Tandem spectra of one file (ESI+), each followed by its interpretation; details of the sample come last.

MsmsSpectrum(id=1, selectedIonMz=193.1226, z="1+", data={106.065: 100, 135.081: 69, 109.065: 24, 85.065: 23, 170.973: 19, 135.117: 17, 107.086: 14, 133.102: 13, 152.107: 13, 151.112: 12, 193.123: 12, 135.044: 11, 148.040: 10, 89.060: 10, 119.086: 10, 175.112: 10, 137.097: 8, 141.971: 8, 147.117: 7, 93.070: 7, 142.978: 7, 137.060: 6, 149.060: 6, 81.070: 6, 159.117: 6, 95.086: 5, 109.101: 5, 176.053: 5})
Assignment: Composition C12H17O2+; not identified further. Estimated probability 0.99. Eluted at 3.5 min.
Possible structures (probability): Jasmonic acid, CCC=CCC1C(=O)CCC1CC(=O)O as [M+H-H2O]+ 9%; CC1=CC(=O)CC(C)C12CCC(=O)C2 as [M+H]+ 4%; not listed 87%
Fragment ions: 193.123 precursor; 175.112 C12H15O+ loss of H2O; 151.112 C10H15O+ loss of C2H2O; 149.060 C9H9O2+ loss of C3H8; 147.117 C11H15+ loss of CH2O2; 137.097 C9H13O+ loss of C3H4O; 137.060 C8H9O2+ loss of C4H8; 135.117 C10H15+ loss of C2H2O2; 135.081 C9H11O+ loss of C3H6O; 135.044 C8H7O2+ loss of C4H10; 133.102 C10H13+ loss of C2H4O2; 119.086 C9H11+ loss of C3H6O2; 109.101 C8H13+ loss of C4H4O2; 109.065 C7H9O+ loss of C5H8O; 107.086 C8H11+ loss of C4H6O2; 95.086 C7H11+ loss of C5H6O2; 93.070 C7H9+; 85.065 C5H9O+; 81.070 C6H9+

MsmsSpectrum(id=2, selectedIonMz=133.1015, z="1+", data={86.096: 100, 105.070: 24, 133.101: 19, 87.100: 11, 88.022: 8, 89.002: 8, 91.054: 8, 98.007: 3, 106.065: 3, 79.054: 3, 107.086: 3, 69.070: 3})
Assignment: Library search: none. No confident formula. Neutral losses: C2H4 to 105.070. Small ions: 105.070 C8H9+, 91.054 C7H7+. Eluted at 3.5 min.

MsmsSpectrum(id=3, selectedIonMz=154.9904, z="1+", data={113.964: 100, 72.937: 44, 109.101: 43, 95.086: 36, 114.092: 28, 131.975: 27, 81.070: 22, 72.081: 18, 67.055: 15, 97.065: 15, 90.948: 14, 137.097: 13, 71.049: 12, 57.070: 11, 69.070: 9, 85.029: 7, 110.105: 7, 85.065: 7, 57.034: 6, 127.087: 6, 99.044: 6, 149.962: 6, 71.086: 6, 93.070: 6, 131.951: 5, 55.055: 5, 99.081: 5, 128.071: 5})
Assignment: Reads as iron adduct ion (FeC4H7N2O+). Estimated probability 0.95. Eluted at 3.6 min.

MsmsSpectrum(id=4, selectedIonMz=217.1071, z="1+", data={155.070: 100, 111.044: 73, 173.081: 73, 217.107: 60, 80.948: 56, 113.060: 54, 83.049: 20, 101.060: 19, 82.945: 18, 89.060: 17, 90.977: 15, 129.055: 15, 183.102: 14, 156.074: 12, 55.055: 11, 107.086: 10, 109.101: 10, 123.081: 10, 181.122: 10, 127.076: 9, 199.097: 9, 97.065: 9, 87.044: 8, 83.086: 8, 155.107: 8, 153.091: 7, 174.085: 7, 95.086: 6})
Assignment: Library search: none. Formula candidates: C10H17O5+, score 0.87. Top candidate: [M+H]+ of C10H16O5. If C10H17O5+: main product ions: 199.097 C10H15O4+, 173.081 C8H13O4+, 155.107 C9H15O2+, 155.070 C8H11O3+, 153.091 C9H13O2+, 129.055 C6H9O3+, 127.076 C7H11O2+, 123.081 C8H11O+, 113.060 C6H9O2+, 111.044 C6H7O2+, 109.101 C8H13+, 107.086 C8H11+, 101.060 C5H9O2+, 97.065 C6H9O+, 95.086 C7H11+, 89.060 C4H9O2+, 87.044 C4H7O2+, 83.086 C6H11+, 83.049 C5H7O+, 55.055 C4H7+. Neutral losses: C6H10O5 to 55.055. Eluted at 3.5 min.

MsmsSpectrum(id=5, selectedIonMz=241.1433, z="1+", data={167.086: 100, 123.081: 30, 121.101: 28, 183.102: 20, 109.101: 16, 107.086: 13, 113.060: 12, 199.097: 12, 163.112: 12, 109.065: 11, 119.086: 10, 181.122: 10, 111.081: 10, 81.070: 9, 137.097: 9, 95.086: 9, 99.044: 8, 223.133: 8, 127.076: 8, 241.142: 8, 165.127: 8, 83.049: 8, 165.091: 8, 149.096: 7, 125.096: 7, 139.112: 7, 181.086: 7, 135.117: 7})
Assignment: Ion C13H21O4+, likely [M+H]+ of C13H20O4; structure open. Estimated probability 0.85. Eluted at 3.6 min.
Fragment ions: 241.142 precursor; 223.133 C13H19O3+ loss of H2O; 199.097 C10H15O4+ loss of C3H6; 183.102 C10H15O3+ loss of C3H6O; 181.122 C11H17O2+ loss of C2H4O2; 181.086 C10H13O3+ loss of C3H8O; 165.127 C11H17O+ loss of C2H4O3; 165.091 C10H13O2+ loss of C3H8O2; 163.112 C11H15O+ loss of C2H6O3; 149.096 C10H13O+ loss of C3H8O3; 139.112 C9H15O+; 137.097 C9H13O+; 135.117 C10H15+; 127.076 C7H11O2+; 125.096 C8H13O+; 123.081 C8H11O+; 121.101 C9H13+; 119.086 C9H11+; 113.060 C6H9O2+; 111.081 C7H11O+; 109.101 C8H13+; 109.065 C7H9O+; 107.086 C8H11+; 99.044 C5H7O2+; 95.086 C7H11+; 83.049 C5H7O+; 81.070 C6H9+

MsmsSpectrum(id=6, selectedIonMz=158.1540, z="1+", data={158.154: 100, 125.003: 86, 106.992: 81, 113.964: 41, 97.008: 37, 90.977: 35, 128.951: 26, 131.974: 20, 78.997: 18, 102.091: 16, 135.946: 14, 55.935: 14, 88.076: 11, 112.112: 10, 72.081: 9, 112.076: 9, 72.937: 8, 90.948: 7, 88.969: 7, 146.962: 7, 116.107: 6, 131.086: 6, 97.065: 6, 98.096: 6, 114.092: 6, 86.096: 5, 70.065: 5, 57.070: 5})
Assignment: Ion formula probably C9H20NO+. Some main peaks are unassigned, so the spectrum may be mixed. Eluted at 3.6 min.

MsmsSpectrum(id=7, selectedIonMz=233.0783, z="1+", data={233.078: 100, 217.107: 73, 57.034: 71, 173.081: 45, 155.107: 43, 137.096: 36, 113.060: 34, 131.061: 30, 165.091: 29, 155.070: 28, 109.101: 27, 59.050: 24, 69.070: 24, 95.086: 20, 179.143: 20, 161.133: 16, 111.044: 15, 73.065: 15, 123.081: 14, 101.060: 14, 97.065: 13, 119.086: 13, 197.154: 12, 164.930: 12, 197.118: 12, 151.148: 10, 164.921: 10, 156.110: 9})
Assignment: Ion C11H14NaO4+, likely [M+Na]+ of C11H14O4; structure open. This scan alone may not settle the call. Estimated probability 0.71. Eluted at 3.5 min.
Possible structures for C11H14O4 [M+Na]+ (probability): Dimethyl carbate, COC(=O)C1C2C=CC(C2)C1C(=O)OC 34%; not listed 66%
Fragment ions: 233.078 precursor; 173.081 C8H13O4+ loss of C3HNa; 165.091 C10H13O2+ loss of CHNaO2; 155.070 C8H11O3+ loss of C3H3NaO; 137.096 C9H13O+ loss of C2HNaO3; 123.081 C8H11O+; 119.086 C9H11+; 113.060 C6H9O2+; 111.044 C6H7O2+; 109.101 C8H13+; 101.060 C5H9O2+; 97.065 C6H9O+; 95.086 C7H11+; 73.065 C4H9O+; 69.070 C5H9+; 59.050 C3H7O+; 57.034 C3H5O+

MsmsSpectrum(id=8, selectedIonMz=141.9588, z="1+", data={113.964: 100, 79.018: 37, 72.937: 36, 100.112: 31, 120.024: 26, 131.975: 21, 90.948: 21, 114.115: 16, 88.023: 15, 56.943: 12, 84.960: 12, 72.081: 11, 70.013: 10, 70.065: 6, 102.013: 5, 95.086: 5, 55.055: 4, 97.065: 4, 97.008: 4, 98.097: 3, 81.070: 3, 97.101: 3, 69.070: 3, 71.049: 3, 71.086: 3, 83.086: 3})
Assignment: Reads as iron adduct ion (FeC3H4NO2+). Estimated probability 0.97. Eluted at 3.5 min.

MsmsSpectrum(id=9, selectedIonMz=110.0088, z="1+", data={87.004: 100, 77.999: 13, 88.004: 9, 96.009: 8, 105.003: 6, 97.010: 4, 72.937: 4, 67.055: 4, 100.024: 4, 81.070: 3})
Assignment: Reads as magnesium adduct ion (MgC3H4NO2+). Estimated probability 0.94. Eluted at 3.6 min.

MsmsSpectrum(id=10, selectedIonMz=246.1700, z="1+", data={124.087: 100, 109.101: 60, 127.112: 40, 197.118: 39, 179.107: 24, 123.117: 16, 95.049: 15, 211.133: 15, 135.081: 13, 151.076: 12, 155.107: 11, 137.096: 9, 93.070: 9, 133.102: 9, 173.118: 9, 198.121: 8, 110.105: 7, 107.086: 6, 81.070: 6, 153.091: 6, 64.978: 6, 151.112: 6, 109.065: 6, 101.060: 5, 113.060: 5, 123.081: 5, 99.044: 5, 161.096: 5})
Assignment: Ion C12H24NO4+, likely [M+NH4]+ of C12H20O4; structure open. Estimated probability 0.90. Eluted at 3.6 min.
Fragment ions: 211.133 C12H19O3+ loss of H2O + NH3; 197.118 C11H17O3+ loss of CH7NO; 179.107 C11H15O2+ loss of CH9NO2; 173.118 C9H17O3+ loss of C3H7NO; 161.096 C11H13O+ loss of CH11NO3; 155.107 C9H15O2+ loss of C3H9NO2; 153.091 C9H13O2+ loss of C3H11NO2; 151.112 C10H15O+ loss of C2H9NO3; 151.076 C9H11O2+ loss of C3H13NO2; 137.096 C9H13O+; 135.081 C9H11O+; 133.102 C10H13+; 127.112 C8H15O+; 123.117 C9H15+; 123.081 C8H11O+; 113.060 C6H9O2+; 109.101 C8H13+; 109.065 C7H9O+; 107.086 C8H11+; 101.060 C5H9O2+; 99.044 C5H7O2+; 95.049 C6H7O+; 93.070 C7H9+; 81.070 C6H9+

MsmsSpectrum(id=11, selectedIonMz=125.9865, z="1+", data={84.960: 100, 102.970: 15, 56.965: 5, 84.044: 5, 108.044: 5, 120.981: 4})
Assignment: Reads as calcium adduct ion (CaC3H4NO2+). Estimated probability 0.65. Eluted at 3.5 min.

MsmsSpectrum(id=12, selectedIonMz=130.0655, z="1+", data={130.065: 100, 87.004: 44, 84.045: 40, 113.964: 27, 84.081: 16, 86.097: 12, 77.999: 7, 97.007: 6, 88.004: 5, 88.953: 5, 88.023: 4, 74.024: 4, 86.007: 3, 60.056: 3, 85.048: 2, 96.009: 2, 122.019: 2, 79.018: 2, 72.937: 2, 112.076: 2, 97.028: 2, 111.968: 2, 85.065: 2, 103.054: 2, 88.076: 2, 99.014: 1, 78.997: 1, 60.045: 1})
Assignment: Ion formula probably C9H8N+. Possibly formed in the source. Some main peaks are unassigned, so the spectrum may be mixed. Eluted at 3.5 min.

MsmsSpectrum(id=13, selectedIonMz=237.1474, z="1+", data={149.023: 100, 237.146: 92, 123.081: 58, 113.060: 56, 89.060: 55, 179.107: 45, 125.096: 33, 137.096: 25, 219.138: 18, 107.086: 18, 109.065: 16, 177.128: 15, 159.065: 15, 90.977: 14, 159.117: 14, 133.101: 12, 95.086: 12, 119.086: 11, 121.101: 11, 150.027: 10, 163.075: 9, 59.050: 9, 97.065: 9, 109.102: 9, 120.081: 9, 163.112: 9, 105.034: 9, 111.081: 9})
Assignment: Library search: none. No confident formula. Neutral losses: H2O to 219.138. Small ions: 159.117 C12H15+, 137.096 C9H13O+, 133.101 C10H13+, 125.096 C8H13O+, 123.081 C8H11O+, 121.101 C9H13+, 119.086 C9H11+, 113.060 C6H9O2+, 111.081 C7H11O+, 109.102 C8H13+, 109.065 C7H9O+, 107.086 C8H11+, 97.065 C6H9O+, 95.086 C7H11+, 89.060 C4H9O2+, 59.050 C3H7O+. Often a marker: 89.060 (polyethylene glycol unit); isomers are possible. Eluted at 3.5 min.

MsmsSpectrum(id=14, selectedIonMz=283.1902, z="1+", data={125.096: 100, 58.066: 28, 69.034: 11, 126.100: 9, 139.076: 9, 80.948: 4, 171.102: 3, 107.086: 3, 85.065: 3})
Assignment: Ion C16H27O4+, likely [M+H]+ of C16H26O4; structure open. This scan alone may not settle the call. Estimated probability 0.87. Eluted at 3.5 min.
Fragment ions: 139.076 C8H11O2+; 125.096 C8H13O+; 69.034 C4H5O+

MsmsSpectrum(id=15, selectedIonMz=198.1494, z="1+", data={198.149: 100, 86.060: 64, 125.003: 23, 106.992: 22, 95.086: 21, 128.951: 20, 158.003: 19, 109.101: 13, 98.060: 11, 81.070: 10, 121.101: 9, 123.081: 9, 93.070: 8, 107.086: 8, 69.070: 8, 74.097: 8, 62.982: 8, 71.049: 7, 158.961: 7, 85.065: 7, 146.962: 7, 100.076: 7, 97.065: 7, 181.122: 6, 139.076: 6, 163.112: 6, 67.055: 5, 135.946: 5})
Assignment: Composition C11H20NO2+; not identified further. This scan alone may not settle the call. Estimated probability 0.97. Eluted at 3.5 min.
Fragment ions: 198.149 precursor; 181.122 C11H17O2+ loss of NH3; 163.112 C11H15O+ loss of H2O + NH3; 139.076 C8H11O2+ loss of C3H9N; 123.081 C8H11O+ loss of C3H9NO; 121.101 C9H13+ loss of C2H7NO2; 109.101 C8H13+ loss of C3H7NO2; 107.086 C8H11+ loss of C3H9NO2; 100.076 C5H10NO+ loss of C6H10O; 98.060 C5H8NO+; 97.065 C6H9O+; 95.086 C7H11+; 93.070 C7H9+; 86.060 C4H8NO+; 85.065 C5H9O+; 81.070 C6H9+; 74.097 C4H12N+; 71.049 C4H7O+; 69.070 C5H9+; 67.055 C5H7+

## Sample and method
Run details: blank injection
